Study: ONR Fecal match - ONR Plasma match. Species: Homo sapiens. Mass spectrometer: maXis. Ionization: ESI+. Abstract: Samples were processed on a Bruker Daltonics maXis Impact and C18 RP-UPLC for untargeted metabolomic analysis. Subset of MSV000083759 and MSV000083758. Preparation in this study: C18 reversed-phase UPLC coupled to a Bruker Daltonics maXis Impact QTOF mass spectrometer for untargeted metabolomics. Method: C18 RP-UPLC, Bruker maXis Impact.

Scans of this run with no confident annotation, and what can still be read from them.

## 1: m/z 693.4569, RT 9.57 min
strong (>30%): 693.4578 [C37H66NaO10+ (precursor)]
medium (5-30%): 123.0411 [C5H8NaO2+] 184.8862 209.0780 211.0965 [C11H15O4+] 311.2891 [C20H39O2+] 329.2408 [C20H34NaO2+] 437.2182 505.3502 635.1528 661.4417 691.4363
weak (<5%): 309.1372 633.1524
ID: Ion formula probably C37H66NaO10+.

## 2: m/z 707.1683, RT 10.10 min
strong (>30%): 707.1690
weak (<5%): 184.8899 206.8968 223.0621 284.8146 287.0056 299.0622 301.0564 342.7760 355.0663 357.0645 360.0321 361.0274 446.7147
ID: Reads as siloxane background ion. This scan alone may not settle the call.

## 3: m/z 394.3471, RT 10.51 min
strong (>30%): 394.3464 [C28H44N+ (precursor)]
medium (5-30%): 134.0962 [C9H12N+] 322.2531 [C23H32N+ (loss of C5H12)]
weak (<5%): 123.0395 149.0188 165.0520 184.8859 249.1191 392.1794
ID: [M+H]+ of C28H43N; best candidate, uncertain: DODPA, CC(C)(C)CC(C)(C)c1ccc(Nc2ccc(C(C)(C)CC(C)(C)C)cc2)cc1. Likely class: Benzene and substituted derivatives.
Ranked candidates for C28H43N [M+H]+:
  DODPA, CC(C)(C)CC(C)(C)c1ccc(Nc2ccc(C(C)(C)CC(C)(C)C)cc2)cc1 0.51
  CCCCCC(C)(C)c1ccc(Nc2ccc(C(C)(C)CCCCC)cc2)cc1 0.07
  CCC(C)(C)C(C)(C)c1ccc(Nc2ccc(C(C)(C)C(C)(C)CC)cc2)cc1 0.03
  not listed 0.39

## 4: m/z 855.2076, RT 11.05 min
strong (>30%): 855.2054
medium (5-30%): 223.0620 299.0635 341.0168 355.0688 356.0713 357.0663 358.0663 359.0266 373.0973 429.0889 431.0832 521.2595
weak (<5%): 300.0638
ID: Reads as siloxane background ion.

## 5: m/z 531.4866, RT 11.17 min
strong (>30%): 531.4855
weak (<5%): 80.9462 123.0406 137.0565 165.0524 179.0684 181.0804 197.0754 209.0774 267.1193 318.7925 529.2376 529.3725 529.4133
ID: Composition C32H64N2NaO2+; not identified further. This ion alone may not settle the call.

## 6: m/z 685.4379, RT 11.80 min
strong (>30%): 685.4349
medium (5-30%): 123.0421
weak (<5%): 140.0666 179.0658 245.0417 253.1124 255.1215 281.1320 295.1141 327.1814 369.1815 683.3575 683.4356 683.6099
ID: Ion formula probably C42H63NaO4P+. This ion alone may not settle the call.

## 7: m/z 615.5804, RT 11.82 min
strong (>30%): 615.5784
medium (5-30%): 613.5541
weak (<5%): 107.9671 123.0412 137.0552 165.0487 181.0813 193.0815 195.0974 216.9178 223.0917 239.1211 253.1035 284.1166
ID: Ion formula probably C38H76N2NaO2+. This ion alone may not settle the call.

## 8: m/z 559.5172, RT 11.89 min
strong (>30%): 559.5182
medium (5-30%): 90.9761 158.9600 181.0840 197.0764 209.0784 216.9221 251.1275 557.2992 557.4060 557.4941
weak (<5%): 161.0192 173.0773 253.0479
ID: Composition C34H68N2NaO2+; not identified further. This ion alone may not settle the call.

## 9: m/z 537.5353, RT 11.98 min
strong (>30%): 282.2785 [C18H36NO+]
medium (5-30%): 281.2940 [C18H37N2+] 283.2820 299.3049 [C18H39N2O+]
weak (<5%): 300.3091
ID: [M+H]+ of C34H68N2O2; a weak lead is N-[2-(hexadecanoylamino)ethyl]hexadecanamide, CCCCCCCCCCCCCCCC(=O)NCCNC(=O)CCCCCCCCCCCCCCC or something close to it. Likely class: Fatty Acyls.
Ranked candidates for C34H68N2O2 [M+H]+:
  N-[2-(hexadecanoylamino)ethyl]hexadecanamide, CCCCCCCCCCCCCCCC(=O)NCCNC(=O)CCCCCCCCCCCCCCC 0.68
  not listed 0.32

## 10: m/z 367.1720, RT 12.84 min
strong (>30%): 90.9762 121.0617 [C6H10NaO+] 123.0396 [C5H8NaO2+] 179.0668 [C8H12NaO3+] 179.1055 [C11H15O2+] 181.0840 184.8875 193.0821 [C9H14NaO3+] 223.0900 [C10H16NaO4+] 237.1099 309.1660 365.1597 365.1888 367.1678 [C17H28NaO7+ (precursor)]
ID: Ion formula probably C17H28NaO7+. This spectrum alone may not be enough to confirm it.

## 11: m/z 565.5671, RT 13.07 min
strong (>30%): 282.2786 [C18H36NO+] 310.3105 [C20H40NO+]
medium (5-30%): 281.2925 [C18H37N2+] 283.2807 299.3047 [C18H39N2O+] 300.3075 309.3255 [C20H41N2+] 311.3112 327.3364 [C20H43N2O+] 328.3374 563.3753
weak (<5%): 565.5696
ID: [M+H]+ of C36H72N2O2; a weak lead is N-[2-(hexadecanoylamino)ethyl]octadecanamide, CCCCCCCCCCCCCCCCCC(=O)NCCNC(=O)CCCCCCCCCCCCCCC or something close to it. Likely class: Fatty Acyls.
Ranked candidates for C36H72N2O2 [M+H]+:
  N-[2-(hexadecanoylamino)ethyl]octadecanamide, CCCCCCCCCCCCCCCCCC(=O)NCCNC(=O)CCCCCCCCCCCCCCC 0.42
  not listed 0.58

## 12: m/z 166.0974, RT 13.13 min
strong (>30%): 124.0859 [C6H10N3+ (loss of C2H2O)]
medium (5-30%): 83.0588 [C4H7N2+ (loss of C4H5NO)] 106.0642 [C7H8N+ (loss of CH4N2O)] 107.0602 [C6H7N2+ (loss of C2H5NO)] 109.0744 [C6H9N2+ (loss of C2H3NO)] 123.0915 [C7H11N2+ (loss of HNCO)] 125.0833 132.0682 148.0842 [C8H10N3+ (loss of H2O)] 164.1167 166.0954 [C8H12N3O+ (precursor)]
weak (<5%): 122.0841 136.0874 [C7H10N3+ (loss of CH2O)] 151.1055
ID: Likely formula C8H11N3O ([M+H]+, ion C8H12N3O+).

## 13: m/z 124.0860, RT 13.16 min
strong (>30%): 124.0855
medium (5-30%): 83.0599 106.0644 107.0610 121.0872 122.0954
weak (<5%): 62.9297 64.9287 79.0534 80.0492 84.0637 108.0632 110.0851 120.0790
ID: Composition C6H10N3+; not identified further.

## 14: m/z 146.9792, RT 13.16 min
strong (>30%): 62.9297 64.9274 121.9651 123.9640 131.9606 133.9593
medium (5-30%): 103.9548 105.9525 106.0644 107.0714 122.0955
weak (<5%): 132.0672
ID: Reads as inorganic or metal-containing ion.

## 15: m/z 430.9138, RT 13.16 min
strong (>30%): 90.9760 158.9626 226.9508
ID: Reads as inorganic or metal-containing ion.
